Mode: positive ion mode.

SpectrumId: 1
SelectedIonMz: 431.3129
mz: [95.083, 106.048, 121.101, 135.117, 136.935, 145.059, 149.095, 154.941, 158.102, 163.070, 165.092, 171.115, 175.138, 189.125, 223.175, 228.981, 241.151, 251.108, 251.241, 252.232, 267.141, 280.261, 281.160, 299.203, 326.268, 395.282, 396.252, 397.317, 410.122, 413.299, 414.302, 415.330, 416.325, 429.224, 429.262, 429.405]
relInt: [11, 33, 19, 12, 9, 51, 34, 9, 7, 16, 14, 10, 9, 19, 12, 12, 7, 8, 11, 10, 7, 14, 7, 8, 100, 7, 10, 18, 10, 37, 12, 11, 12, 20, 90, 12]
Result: The ion is C27H43O4+. A better scan would help confirm this. Some main peaks are unassigned, so the spectrum may be mixed. Retention 459 s.

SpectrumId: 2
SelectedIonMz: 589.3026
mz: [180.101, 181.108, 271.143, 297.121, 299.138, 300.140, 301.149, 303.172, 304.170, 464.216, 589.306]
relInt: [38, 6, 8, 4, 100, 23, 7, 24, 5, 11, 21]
label: ["C10H14NO2+", null, "C16H19N2O2+", null, "C17H19N2O3+", null, "C12H21N4O5+", null, "C21H22NO+", null, "precursor"]
Result: [M+H]+ of C33H40N4O6; a weak lead is C=CC1=C(C)C(Cc2[nH]c(Cc3[nH]c(C=C4NC(=O)C(C)=C4CC)c(C)c3CCC(=O)O)c(CCC(=O)O)c2C)NC1=O or something close to it. Likely class: Tetrapyrroles and derivatives. Confidence 0.51. Retention 462 s.

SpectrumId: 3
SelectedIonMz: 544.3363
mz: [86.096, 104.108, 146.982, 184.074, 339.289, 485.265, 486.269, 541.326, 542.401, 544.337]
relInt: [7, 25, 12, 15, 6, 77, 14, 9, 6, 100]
label: ["C5H12N+", "C5H14NO+", "C2H5NaO4P+", null, null, "C23H43NaO7P+ loss of C3H9N", null, null, null, "precursor"]
Result: C26H52NNaO7P+; most likely C26H52NO7P as [M+Na]+. No structure assigned. Likely class: Glycerophospholipids. Confidence 0.94. Retention 463 s.

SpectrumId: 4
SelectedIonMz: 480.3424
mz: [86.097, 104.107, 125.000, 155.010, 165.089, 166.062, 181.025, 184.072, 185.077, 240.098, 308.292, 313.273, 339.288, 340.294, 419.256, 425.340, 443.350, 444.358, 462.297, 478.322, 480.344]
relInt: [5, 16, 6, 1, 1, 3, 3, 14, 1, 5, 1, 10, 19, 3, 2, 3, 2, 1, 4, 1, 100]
label: ["C5H12N+", "C5H14NO+", "C2H6O4P+", "C3H8O5P+", "C10H13O2+", "C5H13NO3P+", "C5H10O5P+", "C5H15NO4P+", null, "C8H19NO5P+", "C20H38NO+", "C19H37O3+", "C21H39O3+", null, null, "C22H50O5P+ loss of C2HNO", null, null, null, null, "precursor"]
Result: C24H51NO6P+; most likely C24H50NO6P as [M+H]+. No structure assigned. Likely class: Glycerophospholipids. Confidence 0.96. Retention 466 s.

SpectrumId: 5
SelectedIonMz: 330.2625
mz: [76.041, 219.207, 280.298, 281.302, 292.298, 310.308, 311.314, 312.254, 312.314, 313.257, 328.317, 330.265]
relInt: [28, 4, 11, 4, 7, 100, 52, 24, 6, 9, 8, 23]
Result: The ion is C18H36NO4+. A better scan would help confirm this. Some main peaks are unassigned, so the spectrum may be mixed. Retention 466 s.

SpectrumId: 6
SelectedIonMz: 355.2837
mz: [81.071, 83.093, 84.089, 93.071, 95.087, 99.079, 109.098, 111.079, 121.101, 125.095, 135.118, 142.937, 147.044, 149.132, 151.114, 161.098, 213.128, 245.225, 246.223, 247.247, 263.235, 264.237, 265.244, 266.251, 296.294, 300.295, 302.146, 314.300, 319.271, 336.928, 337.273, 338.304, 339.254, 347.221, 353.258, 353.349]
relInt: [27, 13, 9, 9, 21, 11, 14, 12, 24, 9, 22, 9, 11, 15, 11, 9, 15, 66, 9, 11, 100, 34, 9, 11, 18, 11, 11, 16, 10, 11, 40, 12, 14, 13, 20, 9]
label: ["C6H9+", null, null, null, "C7H11+", "C6H11O+", null, "C7H11O+", "C9H13+", "C8H13O+", null, null, null, "C11H17+", null, null, null, "C18H29+", null, null, "C18H31O+ loss of C3H8O3", null, null, null, null, null, null, null, null, null, "C21H37O3+ loss of H2O", null, "C20H35O4+ loss of CH4", null, null, null]
Result: Tentatively the lipid MG 18:2 (C21H38O4, [M+H]+). Confidence 0.61. Retention 467 s.

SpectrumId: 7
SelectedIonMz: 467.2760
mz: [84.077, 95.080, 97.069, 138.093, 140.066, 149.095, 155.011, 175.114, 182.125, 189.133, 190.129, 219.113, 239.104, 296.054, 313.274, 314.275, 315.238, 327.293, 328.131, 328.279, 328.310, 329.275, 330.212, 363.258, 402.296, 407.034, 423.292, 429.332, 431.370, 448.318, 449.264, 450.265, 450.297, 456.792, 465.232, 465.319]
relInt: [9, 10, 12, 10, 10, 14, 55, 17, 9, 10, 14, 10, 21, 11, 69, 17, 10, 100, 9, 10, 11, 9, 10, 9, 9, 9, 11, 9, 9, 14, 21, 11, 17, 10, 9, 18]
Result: Best ion formula, uncertain: C22H44O8P+. A better scan would help confirm this. Retention 468 s.

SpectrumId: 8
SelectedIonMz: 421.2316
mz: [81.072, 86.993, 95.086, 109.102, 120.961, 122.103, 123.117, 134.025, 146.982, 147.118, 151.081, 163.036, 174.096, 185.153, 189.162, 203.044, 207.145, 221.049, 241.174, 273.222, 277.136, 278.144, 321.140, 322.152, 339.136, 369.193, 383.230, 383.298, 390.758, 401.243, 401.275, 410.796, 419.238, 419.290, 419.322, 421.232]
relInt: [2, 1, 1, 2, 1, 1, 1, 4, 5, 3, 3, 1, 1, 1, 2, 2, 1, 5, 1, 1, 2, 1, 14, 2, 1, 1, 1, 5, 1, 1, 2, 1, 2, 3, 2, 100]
label: [null, null, "C7H11+", "C8H13+", null, null, "C9H15+", null, null, "C11H15+", null, null, null, "C11H21O2+", null, "C6H13NaO4P+", null, null, "C12H26NaO3+", null, null, null, "C12H27NaO6P+", null, null, null, null, null, null, null, null, null, null, null, null, "precursor"]
Result: [M+Na]+ of C18H39O7P; best candidate, uncertain: Tri(butoxyethyl)phosphate, CCCCOCCOP(=O)(OCCOCCCC)OCCOCCCC. Likely class: Organic phosphoric acids and derivatives. Confidence 0.58. Retention 470 s.
Candidates for C18H39O7P [M+Na]+, with the chance of each: 67% Tri(butoxyethyl)phosphate, CCCCOCCOP(=O)(OCCOCCCC)OCCOCCCC; 33% something else

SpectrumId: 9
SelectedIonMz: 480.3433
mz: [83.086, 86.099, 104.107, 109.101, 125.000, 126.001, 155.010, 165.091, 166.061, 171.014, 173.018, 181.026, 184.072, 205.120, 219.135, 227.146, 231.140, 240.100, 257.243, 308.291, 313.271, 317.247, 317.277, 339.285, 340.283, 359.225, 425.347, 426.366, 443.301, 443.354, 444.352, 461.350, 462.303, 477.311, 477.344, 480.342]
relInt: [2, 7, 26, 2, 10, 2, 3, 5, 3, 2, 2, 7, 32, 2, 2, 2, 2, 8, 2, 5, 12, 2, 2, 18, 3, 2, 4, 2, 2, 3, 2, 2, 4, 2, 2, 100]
label: ["C6H11+", null, "C5H14NO+", "C8H13+", "C2H6O4P+", null, "C3H8O5P+", "C10H13O2+", "C5H13NO3P+", null, null, null, "C5H15NO4P+", null, null, null, null, null, null, "C20H38NO+", "C19H37O3+", "C21H33O2+", null, "C21H39O3+", "C20H38NO3+", null, null, null, null, null, null, null, null, null, null, "precursor"]
Result: C24H51NO6P+; most likely C24H50NO6P as [M+H]+. No structure assigned. Likely class: Glycerophospholipids. Confidence 0.93. Retention 471 s.

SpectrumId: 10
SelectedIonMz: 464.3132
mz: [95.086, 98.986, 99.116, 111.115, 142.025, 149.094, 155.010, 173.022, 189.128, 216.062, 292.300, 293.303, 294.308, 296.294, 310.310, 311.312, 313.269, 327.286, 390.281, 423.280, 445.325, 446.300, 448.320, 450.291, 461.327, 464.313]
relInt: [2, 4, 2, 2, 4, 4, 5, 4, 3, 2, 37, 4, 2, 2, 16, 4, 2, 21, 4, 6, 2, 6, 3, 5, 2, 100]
label: ["C7H11+", null, "C7H15+", "C8H15+", "C2H9NO4P+", "C10H13O+", "C3H8O5P+", null, "C13H17O+", "C5H15NO6P+", "C20H38N+", null, null, "C19H38NO+", "C20H40NO+", null, null, "C20H39O3+", null, null, null, "C23H45NO5P+ loss of H2O", null, null, null, "precursor"]
Result: Tentatively the lipid LPE O-18:2 (C23H46NO6P, [M+H]+). Confidence 0.54. Retention 471 s.

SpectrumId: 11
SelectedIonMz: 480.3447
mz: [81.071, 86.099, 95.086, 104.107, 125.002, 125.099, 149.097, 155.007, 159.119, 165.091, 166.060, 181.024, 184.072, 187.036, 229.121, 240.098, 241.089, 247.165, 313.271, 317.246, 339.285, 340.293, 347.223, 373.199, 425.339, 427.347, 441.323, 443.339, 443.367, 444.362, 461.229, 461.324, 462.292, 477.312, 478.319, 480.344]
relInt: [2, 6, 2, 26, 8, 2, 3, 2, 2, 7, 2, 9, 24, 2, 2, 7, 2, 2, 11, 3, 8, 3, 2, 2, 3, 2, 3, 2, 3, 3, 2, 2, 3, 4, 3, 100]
label: ["C6H9+", null, "C7H11+", "C5H14NO+", null, null, "C10H13O+", null, null, "C10H13O2+", null, "C5H10O5P+", "C5H15NO4P+", "C4H12O6P+", null, "C8H19NO5P+", null, null, "C19H37O3+", "C21H33O2+", "C21H39O3+", null, null, null, "C22H50O5P+ loss of C2HNO", null, null, null, null, null, null, null, null, null, null, "precursor"]
Result: C24H51NO6P+; most likely C24H50NO6P as [M+H]+. No structure assigned. Likely class: Glycerophospholipids. Confidence 0.96. Retention 472 s.

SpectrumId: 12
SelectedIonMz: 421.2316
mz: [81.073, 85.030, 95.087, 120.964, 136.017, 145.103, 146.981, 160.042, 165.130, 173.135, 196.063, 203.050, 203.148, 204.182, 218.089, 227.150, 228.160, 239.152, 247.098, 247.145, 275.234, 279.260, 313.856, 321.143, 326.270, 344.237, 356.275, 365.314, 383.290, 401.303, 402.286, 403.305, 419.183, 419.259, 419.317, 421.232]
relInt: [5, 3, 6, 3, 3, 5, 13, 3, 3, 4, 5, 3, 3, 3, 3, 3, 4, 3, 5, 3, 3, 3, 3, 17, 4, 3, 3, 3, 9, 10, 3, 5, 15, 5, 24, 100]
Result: Best ion formula, uncertain: C18H39NaO7P+. A better scan would help confirm this. Retention 472 s.

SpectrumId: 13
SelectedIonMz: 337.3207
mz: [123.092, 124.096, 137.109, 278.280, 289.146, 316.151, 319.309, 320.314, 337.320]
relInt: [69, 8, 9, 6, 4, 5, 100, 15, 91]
label: ["C7H11N2+", null, null, null, null, null, "C21H39N2+ loss of H2O", null, "precursor"]
Result: Best ion formula, uncertain: C21H41N2O+. Confidence 0.86. Retention 473 s.

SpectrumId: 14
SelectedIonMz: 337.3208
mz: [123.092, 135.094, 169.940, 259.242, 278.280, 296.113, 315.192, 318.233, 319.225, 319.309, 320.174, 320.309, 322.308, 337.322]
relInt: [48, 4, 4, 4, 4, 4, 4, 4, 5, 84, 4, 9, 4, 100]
label: ["C7H11N2+", null, null, "C19H31+ loss of C2H10N2O", null, null, null, null, null, "C21H39N2+ loss of H2O", null, null, null, "precursor"]
Result: Best ion formula, uncertain: C21H41N2O+. Confidence 0.82. Retention 474 s.

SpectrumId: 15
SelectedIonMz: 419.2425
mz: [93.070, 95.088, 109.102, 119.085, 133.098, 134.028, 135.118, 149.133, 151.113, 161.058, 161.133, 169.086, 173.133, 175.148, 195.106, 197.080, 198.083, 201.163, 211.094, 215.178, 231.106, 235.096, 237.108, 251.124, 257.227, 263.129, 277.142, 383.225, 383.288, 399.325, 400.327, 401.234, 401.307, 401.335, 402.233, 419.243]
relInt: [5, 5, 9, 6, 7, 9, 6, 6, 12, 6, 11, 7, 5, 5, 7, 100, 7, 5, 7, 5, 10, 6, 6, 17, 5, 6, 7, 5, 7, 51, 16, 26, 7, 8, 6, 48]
label: ["C7H9+", null, "C8H13+", "C9H11+", null, null, "C10H15+", "C11H17+", "C10H15O+", "C10H9O2+", "C12H17+", "C9H13O3+", "C13H17+", "C13H19+", null, "C10H13O4+", null, "C15H21+", "C11H15O4+", "C16H23+", null, "C13H15O4+", null, "C14H19O4+", "C19H29+", "C15H19O4+", "C16H21O4+", null, null, null, null, "C24H33O5+ loss of H2O", null, null, null, "precursor"]
Result: Best ion formula, uncertain: C24H35O6+. Confidence 0.65. Retention 479 s.

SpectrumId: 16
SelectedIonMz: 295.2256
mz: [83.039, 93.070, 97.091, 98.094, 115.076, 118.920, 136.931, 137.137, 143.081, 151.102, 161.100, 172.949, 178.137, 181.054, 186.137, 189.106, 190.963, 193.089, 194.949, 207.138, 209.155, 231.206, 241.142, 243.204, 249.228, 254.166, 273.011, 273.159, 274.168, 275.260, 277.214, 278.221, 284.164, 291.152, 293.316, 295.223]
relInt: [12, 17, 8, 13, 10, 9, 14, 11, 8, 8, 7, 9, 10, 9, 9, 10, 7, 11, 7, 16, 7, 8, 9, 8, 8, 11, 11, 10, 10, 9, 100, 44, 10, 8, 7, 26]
label: [null, "C7H9+", null, null, "C6H11O2+", null, null, null, null, null, null, null, null, null, null, null, null, null, null, "C13H19O2+ loss of C5H12O", "C13H21O2+ loss of C5H10O", null, null, null, null, null, null, null, null, null, "C18H29O2+ loss of H2O", null, null, null, null, "precursor"]
Result: Best ion formula, uncertain: C18H31O3+. Confidence 0.86. Retention 479 s.

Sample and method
Sample origin: Mus musculus
MS platform: maXis
Preparation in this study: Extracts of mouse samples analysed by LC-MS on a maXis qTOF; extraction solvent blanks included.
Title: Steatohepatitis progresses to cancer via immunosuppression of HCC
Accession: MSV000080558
